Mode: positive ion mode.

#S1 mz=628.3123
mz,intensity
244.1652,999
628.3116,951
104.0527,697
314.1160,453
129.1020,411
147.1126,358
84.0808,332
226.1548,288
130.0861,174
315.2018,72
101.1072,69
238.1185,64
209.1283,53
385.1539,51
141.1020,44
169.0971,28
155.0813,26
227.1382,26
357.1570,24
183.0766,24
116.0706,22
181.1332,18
Likely formula C27H45N7O8S ([M+H]+, ion C27H46N7O8S+). Eluted at 1.3 min.
Ranked candidates for C27H45N7O8S [M+H]+: 0.14 CSCCC(NC(=O)C(C)NC(=O)C1CCC(=O)N1)C(=O)NC(C)C(=O)N1CCCC1C(=O)NC(CCCCN)C(=O)O (in silico) | 0.86 not listed
Peak formulas, by exact mass: 628.3116 = C27H46N7O8S+ precursor | 385.1539 = C16H25N4O5S+ | 315.2018 = C14H27N4O4+ | 244.1652 = C11H22N3O3+ | 238.1185 = C11H16N3O3+ | 226.1548 = C11H20N3O2+ | 209.1283 = C11H17N2O2+ | 147.1126 = C6H15N2O2+ | 141.1020 = C7H13N2O+ | 130.0861 = C6H12NO2+ | 129.1020 = C6H13N2O+ | 104.0527 = C4H10NS+ | 101.1072 = C5H13N2+ | 84.0808 = C5H10N+

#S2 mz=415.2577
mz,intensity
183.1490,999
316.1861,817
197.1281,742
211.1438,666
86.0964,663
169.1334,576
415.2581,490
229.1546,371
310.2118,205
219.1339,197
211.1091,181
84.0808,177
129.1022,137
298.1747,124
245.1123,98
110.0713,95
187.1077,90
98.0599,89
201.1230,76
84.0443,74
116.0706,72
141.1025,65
Fragments with one fitting formula: 169.1334 C9H17N2O+, 141.1025 C7H13N2O+, 129.1022 C6H13N2O+, 116.0706 C5H10NO2+, 110.0713 C5H8N3+, 98.0599 C5H8NO+, 86.0964 C5H12N+, 84.0808 C5H10N+, 84.0443 C4H6NO+. Commonly read as 86.0964 (leucine or isoleucine immonium), 84.0808 (lysine or pipecolate immonium), though other structures fit. Eluted at 1.5 min.

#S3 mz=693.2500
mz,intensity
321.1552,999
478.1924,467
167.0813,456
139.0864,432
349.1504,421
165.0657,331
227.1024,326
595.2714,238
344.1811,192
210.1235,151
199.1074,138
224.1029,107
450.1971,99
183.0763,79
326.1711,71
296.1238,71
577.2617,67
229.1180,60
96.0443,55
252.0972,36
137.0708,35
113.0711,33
Tentative composition C26H42N6O14P+. Eluted at 1.6 min.
Ranked candidates for C26H41N6O14P [M+H]+: 0.13 CC(NC(=O)C1CCC(=O)N1)C(=O)NC(COP(=O)(O)O)C(=O)N1CCCC1C(=O)NC(CCC(=O)O)C(=O)NC(C(=O)O)C(C)C (in silico) | 0.87 not listed
Peak formulas, by exact mass: 595.2714 = C26H39N6O10+ (loss of H3PO4) | 344.1811 = C15H26N3O6+ | 296.1238 = C13H18N3O5+ | 224.1029 = C10H14N3O3+ | 210.1235 = C10H16N3O2+ | 183.0763 = C8H11N2O3+ | 167.0813 = C8H11N2O2+ | 96.0443 = C5H6NO+

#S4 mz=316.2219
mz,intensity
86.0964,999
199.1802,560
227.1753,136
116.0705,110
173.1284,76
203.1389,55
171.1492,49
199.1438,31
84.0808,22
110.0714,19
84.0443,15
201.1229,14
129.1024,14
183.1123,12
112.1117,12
Likely formula C15H29N3O4 ([M+H]+, ion C15H30N3O4+). A better scan would help confirm this. Eluted at 1.6 min.
Ranked candidates for C15H29N3O4 [M+H]+: 0.11 Leu-Leu-Ala, CC(C)CC(N)C(=O)NC(CC(C)C)C(=O)NC(C)C(=O)O | 0.05 Leu-Ile-Ala, CCC(C)C(NC(=O)C(N)CC(C)C)C(=O)NC(C)C(=O)O | 0.04 Ile-Leu-Ala, CCC(C)C(N)C(=O)NC(CC(C)C)C(=O)NC(C)C(=O)O | 0.04 Ile-Ile-Ala, CCC(C)C(N)C(=O)NC(C(=O)NC(C)C(=O)O)C(C)CC | 0.76 not listed
Peak formulas, by exact mass: 227.1753 = C12H23N2O2+ (loss of C3H7NO2) | 203.1389 = C9H19N2O3+ (loss of C6H11NO) | 199.1802 = C11H23N2O+ (loss of C4H7NO3) | 173.1284 = C8H17N2O2+ (loss of C7H13NO2) | 171.1492 = C9H19N2O+ (loss of C6H11NO3) | 116.0705 = C5H10NO2+ | 86.0964 = C5H12N+

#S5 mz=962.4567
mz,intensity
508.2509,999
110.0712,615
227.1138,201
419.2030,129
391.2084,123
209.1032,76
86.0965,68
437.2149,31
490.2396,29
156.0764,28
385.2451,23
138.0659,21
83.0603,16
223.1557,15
Fragments with one fitting formula: 110.0712 C5H8N3+, 86.0965 C5H12N+. Commonly read as 110.0712 (histidine immonium), though other structures fit. Eluted at 1.7 min.

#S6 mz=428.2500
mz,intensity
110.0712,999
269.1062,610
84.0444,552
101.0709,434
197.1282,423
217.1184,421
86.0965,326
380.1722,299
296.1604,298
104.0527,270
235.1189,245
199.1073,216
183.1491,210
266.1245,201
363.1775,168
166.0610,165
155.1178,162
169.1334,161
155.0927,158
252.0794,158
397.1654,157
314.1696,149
Likely formula C19H33N5O6 ([M+H]+, ion C19H34N5O6+). A better scan would help confirm this. Eluted at 1.7 min.
Peak formulas, by exact mass: 363.1775 = C18H25N3O5+• | 314.1696 = C14H24N3O5+ (loss of C5H10N2O) | 296.1604 = C14H22N3O4+ (loss of C5H12N2O2) | 266.1245 = C11H16N5O3+ (loss of C8H18O3) | 235.1189 = C11H15N4O2+ (loss of C8H19NO4) | 217.1184 = C9H17N2O4+ | 199.1073 = C9H15N2O3+ | 197.1282 = C10H17N2O2+ | 183.1491 = C10H19N2O+ | 169.1334 = C9H17N2O+ | 166.0610 = C7H8N3O2+ | 155.1178 = C8H15N2O+ | 155.0927 = C6H11N4O+ | 110.0712 = C5H8N3+ | 101.0709 = C4H9N2O+ | 86.0965 = C5H12N+ | 84.0444 = C4H6NO+

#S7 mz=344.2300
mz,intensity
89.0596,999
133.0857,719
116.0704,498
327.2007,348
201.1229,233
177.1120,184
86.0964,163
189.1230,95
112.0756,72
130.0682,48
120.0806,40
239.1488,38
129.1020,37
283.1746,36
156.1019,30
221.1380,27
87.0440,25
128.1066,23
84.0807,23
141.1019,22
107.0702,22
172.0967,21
Fragments with one fitting formula: 133.0857 C6H13O3+, 116.0704 C5H10NO2+, 112.0756 C6H10NO+, 89.0596 C4H9O2+, 86.0964 C5H12N+. Commonly read as 133.0857 (polyethylene glycol unit), 89.0596 (polyethylene glycol unit), 86.0964 (leucine or isoleucine immonium), though other structures fit. Eluted at 1.8 min.

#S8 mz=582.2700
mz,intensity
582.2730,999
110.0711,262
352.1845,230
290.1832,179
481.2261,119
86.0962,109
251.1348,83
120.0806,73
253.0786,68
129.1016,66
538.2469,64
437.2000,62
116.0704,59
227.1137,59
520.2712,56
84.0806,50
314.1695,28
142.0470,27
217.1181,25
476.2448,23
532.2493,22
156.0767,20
Fragments with one fitting formula: 156.0767 C6H10N3O2+, 120.0806 C8H10N+, 116.0704 C5H10NO2+, 110.0711 C5H8N3+, 86.0962 C5H12N+, 84.0806 C5H10N+. Commonly read as 120.0806 (phenylalanine immonium), 110.0711 (histidine immonium), 86.0962 (leucine or isoleucine immonium), though other structures fit. Eluted at 1.8 min.

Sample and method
Species: Bacillus cereus
Acquired on: Q Exactive
Preparation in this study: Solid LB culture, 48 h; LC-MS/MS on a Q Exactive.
Medium: LB agar
Genotype: cesD mutant
Time: 48 h
Strain: AH187
Project: Baccereus
Tags: Bacillus cereus mutants
Repository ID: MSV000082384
